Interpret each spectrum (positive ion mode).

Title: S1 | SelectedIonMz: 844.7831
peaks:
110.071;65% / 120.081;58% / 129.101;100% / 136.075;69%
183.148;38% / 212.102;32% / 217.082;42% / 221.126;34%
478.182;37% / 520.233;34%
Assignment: Small ions: 120.081 C8H10N+. Retention time: 463 s.

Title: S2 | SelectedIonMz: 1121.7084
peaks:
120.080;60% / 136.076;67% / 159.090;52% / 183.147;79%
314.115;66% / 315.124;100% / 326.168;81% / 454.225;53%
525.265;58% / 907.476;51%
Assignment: Small ions: 120.080 C8H10N+. Retention time: 470 s.

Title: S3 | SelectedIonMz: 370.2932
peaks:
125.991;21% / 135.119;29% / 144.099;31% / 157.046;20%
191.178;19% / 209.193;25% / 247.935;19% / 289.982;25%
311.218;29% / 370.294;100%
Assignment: Tentative composition C21H40NO4+. Much of the strong signal is not assigned to this ion. Retention time: 475 s.

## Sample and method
Organism: Homo sapiens
Instrument: maXis
Preparation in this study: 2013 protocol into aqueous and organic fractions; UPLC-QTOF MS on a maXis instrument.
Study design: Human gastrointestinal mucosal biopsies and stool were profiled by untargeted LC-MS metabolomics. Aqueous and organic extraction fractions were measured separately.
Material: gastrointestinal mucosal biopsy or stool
Method: aqueous extract, maXis
Project: Human dataset
Tags: Human, Gastrointestinal tract
